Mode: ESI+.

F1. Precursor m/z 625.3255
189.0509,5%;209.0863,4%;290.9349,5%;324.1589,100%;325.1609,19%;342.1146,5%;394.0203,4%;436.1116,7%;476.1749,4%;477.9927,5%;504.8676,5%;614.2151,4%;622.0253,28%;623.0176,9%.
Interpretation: Likely formula C18H23NO3 ([2M+Na]+, ion C36H46N2NaO6+). Likely class: Indoles and derivatives. Another ion of the same compound would help confirm this. Estimated probability 0.82. Elutes at 4.5 min.
Assigned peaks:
189.0509: C6H9N2O5+
324.1589: C20H22NO3+

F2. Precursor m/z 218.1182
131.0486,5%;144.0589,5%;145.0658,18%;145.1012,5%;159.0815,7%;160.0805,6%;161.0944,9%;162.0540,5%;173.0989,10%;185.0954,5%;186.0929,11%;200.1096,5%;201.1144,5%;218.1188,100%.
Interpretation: Ion formula C13H16NO2+; adduct and structure open. Elutes at 4.5 min.

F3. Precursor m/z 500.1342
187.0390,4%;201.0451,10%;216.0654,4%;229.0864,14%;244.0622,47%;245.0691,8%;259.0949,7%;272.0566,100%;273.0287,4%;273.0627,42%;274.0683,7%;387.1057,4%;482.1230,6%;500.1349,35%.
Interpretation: Likely formula C28H21NO8 ([M+H]+, ion C28H22NO8+). Likely class: Quinolines and derivatives. Estimated probability 0.78. Elutes at 4.6 min.
Ranked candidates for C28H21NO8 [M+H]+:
COc1cc(O)c2c(=O)c3ccc4c(c3[nH]c2c1)OCC(C)(C=Cc1c(O)ccc2ccc(=O)oc12)O4 (in silico) (0.09)
Cn1c2cc(O)cc(O)c2c(=O)c2ccc3c(c21)OCC(C)(C=Cc1c(O)ccc2ccc(=O)oc12)O3 (in silico) (0.06)
not listed (0.85)
Assigned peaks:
216.0654: C12H10NO3+
229.0864: C14H13O3+
272.0566: C14H10NO5+
482.1230: C28H20NO7+ loss of H2O
500.1349: C28H22NO8+ precursor

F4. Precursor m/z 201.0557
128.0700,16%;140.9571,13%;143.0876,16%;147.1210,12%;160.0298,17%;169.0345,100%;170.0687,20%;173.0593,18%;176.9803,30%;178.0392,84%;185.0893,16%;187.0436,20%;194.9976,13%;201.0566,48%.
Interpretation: Mass differences fit CO to 173.0593. Formula: undetermined. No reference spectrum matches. Elutes at 4.6 min.

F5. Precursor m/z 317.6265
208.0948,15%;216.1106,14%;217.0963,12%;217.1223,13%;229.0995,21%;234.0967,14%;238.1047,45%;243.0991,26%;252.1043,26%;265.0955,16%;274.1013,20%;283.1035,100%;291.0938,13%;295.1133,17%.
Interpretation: Formula: undetermined. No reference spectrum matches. Elutes at 4.6 min.

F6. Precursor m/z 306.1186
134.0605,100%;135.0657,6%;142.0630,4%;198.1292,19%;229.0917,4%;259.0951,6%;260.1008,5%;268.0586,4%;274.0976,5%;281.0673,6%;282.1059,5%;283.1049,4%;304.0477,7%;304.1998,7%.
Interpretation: Ranked ion formulas (unconfirmed): C12H20NO8+ (31% of fragment height). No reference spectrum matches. Elutes at 4.7 min.

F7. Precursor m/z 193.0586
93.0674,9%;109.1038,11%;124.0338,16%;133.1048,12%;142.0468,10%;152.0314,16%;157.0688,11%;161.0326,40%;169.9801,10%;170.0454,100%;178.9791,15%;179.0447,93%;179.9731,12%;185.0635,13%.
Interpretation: Likely calcium adduct ion: CaC6H17O2S+. Estimated probability 0.65. Elutes at 4.7 min.

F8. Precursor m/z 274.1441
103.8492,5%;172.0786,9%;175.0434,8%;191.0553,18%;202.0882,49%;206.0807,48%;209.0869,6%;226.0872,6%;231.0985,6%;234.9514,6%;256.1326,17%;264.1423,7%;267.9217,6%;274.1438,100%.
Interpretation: Ion formula C16H20NO3+; adduct and structure open. A better scan would help confirm this. Elutes at 4.8 min.

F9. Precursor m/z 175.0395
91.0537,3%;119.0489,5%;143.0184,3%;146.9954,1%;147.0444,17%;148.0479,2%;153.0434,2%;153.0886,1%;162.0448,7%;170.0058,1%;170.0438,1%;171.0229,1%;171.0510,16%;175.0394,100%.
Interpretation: Tentative composition C10H7O3+. Elutes at 4.8 min.

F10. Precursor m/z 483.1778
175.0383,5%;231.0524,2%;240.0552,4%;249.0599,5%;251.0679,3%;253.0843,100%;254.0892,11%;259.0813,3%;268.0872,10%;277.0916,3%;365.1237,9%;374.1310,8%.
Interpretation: Tentative composition C28H28NaO6+. Estimated probability 0.63. Elutes at 4.8 min.
Assigned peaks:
175.0383: C10H7O3+
253.0843: C14H14NaO3+
268.0872: C18H13NaO+•

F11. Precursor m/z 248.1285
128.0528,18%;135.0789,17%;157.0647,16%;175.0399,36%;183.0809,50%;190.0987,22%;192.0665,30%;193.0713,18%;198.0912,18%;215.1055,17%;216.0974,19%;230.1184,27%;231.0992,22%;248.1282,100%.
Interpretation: Tentative composition C14H18NO3+. Elutes at 4.8 min.

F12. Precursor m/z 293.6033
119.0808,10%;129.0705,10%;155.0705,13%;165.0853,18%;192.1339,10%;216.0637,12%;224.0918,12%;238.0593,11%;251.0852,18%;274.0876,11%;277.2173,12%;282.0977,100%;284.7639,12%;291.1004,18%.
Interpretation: Formula: undetermined. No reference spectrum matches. Elutes at 4.9 min.

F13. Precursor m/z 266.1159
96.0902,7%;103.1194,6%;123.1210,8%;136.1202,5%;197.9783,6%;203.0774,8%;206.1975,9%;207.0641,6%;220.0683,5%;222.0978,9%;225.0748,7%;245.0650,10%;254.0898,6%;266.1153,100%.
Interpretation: Ion formula C15H17NNaO2+; adduct and structure open. Another ion of the same compound would help confirm this. Elutes at 4.9 min.

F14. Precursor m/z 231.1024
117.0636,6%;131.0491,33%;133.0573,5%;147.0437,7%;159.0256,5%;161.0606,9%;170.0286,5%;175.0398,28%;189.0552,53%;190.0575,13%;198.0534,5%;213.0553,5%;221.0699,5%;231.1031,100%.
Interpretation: Likely formula C14H14O3 ([M+H]+, ion C14H15O3+). Likely class: Coumarins and derivatives. Estimated probability 0.80. Elutes at 4.9 min.
Assigned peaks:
131.0491: C9H7O+
147.0437: C9H7O2+ loss of C5H8O
161.0606: C10H9O2+ loss of C4H6O
175.0398: C10H7O3+ loss of C4H8
189.0552: C11H9O3+ loss of C3H6
231.1031: C14H15O3+ precursor

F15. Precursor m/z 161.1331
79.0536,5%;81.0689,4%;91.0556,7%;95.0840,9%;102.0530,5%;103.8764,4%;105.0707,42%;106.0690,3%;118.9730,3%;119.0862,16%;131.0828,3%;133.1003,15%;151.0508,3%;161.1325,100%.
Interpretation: Ion formula C12H17+; adduct and structure open. A better scan would help confirm this. Estimated probability 0.98. Elutes at 5.0 min.
Ranked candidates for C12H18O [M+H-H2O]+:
1-ethenyl-2-methyl-5-prop-1-en-2-ylcyclohex-2-en-1-ol, C=CC1(O)CC(C(=C)C)CC=C1C (0.12)
CC1(C)C2CC=C(C3(O)CC3)C1C2 (0.06)
3-(6,6-dimethyl-2-bicyclo[3.1.1]hept-2-enyl)prop-2-en-1-ol, CC1(C)C2CC=C(C=CCO)C1C2 (0.03)
4,7-dimethyl-2,3,4,4a,5,6-hexahydronaphthalen-2-ol, CC1=CC2=CC(O)CC(C)C2CC1 (0.03)
not listed (0.76)
Assigned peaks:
79.0536: C6H7+ loss of C6H10
105.0707: C8H9+ loss of C4H8
119.0862: C9H11+ loss of C3H6
161.1325: C12H17+ precursor

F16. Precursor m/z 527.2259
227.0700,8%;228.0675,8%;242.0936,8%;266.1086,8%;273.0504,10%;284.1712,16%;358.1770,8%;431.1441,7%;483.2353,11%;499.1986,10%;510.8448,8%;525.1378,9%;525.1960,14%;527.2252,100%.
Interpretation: Ion formula C27H36NaO9+; adduct and structure open. Another ion of the same compound would help confirm this. Elutes at 5.1 min.

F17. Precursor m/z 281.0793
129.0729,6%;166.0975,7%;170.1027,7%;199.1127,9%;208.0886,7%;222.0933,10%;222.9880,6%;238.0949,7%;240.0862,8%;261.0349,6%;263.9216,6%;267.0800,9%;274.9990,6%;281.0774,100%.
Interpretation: Ion formula C15H14NaO4+; adduct and structure open. Another ion of the same compound would help confirm this. Elutes at 5.1 min.

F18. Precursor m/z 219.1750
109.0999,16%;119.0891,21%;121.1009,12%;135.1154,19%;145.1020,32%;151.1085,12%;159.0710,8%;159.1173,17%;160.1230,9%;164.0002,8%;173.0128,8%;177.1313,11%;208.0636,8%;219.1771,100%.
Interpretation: Fragments with one fitting formula: 159.1173 C12H15+, 121.1009 C9H13+. Formula: undetermined. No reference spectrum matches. Elutes at 5.1 min.

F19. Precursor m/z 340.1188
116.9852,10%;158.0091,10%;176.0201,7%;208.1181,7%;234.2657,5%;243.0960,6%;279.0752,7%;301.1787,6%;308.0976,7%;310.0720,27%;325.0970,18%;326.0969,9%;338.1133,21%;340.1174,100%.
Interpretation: Tentative composition C19H18NO5+. Elutes at 5.1 min.

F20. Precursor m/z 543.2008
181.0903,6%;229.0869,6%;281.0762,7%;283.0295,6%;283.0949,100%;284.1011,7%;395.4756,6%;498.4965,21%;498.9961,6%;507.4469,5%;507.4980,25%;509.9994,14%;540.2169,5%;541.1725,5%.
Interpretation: Tentative composition C30H32NaO8+. Estimated probability 0.59. Elutes at 5.1 min.
Assigned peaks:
229.0869: C14H13O3+
283.0949: C15H16NaO4+

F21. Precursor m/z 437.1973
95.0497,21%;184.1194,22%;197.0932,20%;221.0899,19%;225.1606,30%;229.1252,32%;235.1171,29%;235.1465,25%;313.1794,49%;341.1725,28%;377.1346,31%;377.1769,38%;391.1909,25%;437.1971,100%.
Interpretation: Tentative composition C26H29O6+. A better scan would help confirm this. Elutes at 5.1 min.

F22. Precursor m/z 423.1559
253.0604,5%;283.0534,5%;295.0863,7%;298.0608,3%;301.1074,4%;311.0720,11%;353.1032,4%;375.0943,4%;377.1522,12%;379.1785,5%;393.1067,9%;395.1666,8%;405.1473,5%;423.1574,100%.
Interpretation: Tentative composition C23H23N2O6+. Elutes at 5.2 min.

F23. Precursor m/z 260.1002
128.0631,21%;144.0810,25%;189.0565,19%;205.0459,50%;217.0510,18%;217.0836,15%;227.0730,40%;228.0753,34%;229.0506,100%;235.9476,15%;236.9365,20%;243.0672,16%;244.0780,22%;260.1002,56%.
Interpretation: Tentative composition C15H15O4+. What was isolated is the M+1 isotope of that ion. Elutes at 5.2 min.

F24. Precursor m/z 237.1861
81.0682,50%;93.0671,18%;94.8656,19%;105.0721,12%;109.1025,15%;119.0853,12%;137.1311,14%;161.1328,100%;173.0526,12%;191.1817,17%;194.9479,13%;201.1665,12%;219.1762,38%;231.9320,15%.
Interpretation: Ion formula C15H25O2+; adduct and structure open. Elutes at 5.2 min.

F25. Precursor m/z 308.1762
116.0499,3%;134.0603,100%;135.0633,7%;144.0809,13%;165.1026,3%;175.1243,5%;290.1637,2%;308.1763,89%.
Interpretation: Likely Evodiamide, CNc1ccccc1C(=O)N(C)CCc1c[nH]c2ccccc12 (C19H21N3O, [M+H]+). Estimated probability 0.74. Elutes at 5.2 min.
Ranked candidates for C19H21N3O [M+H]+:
Evodiamide, CNc1ccccc1C(=O)N(C)CCc1c[nH]c2ccccc12 (0.74)
not listed (0.26)
Assigned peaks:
134.0603: C8H8NO+
144.0809: C10H10N+
308.1763: C19H22N3O+ precursor

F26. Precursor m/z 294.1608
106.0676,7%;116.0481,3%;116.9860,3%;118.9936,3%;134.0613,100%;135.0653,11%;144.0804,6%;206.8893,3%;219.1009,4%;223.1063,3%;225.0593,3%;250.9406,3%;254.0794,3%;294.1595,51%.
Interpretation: Ion formula C18H20N3O+; adduct and structure open. A better scan would help confirm this. Elutes at 5.2 min.

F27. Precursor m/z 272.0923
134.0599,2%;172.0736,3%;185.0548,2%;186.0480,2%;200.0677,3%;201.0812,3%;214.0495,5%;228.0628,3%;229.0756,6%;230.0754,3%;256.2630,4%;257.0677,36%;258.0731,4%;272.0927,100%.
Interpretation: Likely formula C15H13NO4 ([M+H]+, ion C15H14NO4+). Estimated probability 0.77. Elutes at 5.3 min.
Assigned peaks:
134.0599: C8H8NO+
214.0495: C12H8NO3+ loss of C3H6O
257.0677: C14H11NO4+•
272.0927: C15H14NO4+ precursor

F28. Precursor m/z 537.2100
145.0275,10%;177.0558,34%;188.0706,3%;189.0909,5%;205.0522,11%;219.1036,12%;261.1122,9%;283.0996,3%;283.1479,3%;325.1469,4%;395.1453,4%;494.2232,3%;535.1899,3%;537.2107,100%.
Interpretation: Tentative composition C28H34NaO9+. Another ion of the same compound would help confirm this. Estimated probability 0.57. Elutes at 5.3 min.
Assigned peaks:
177.0558: C10H9O3+
189.0909: C12H13O2+
261.1122: C15H17O4+
283.1479: C22H19+
537.2107: C28H34NaO9+ precursor

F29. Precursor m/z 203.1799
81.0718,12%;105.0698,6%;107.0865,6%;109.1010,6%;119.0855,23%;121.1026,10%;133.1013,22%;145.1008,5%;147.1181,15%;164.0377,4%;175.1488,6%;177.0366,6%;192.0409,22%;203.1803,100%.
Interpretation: Ion formula C15H23+; adduct and structure open. Elutes at 5.4 min.

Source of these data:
Organism: Citrus sinensis
Instrument: maXis 4G
Preparation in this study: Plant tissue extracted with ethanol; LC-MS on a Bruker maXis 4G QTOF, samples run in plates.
Run details: material: Roots; strain: Hamlin; genotype: rootstock: Swingle; hlb disease rating: 3
Title: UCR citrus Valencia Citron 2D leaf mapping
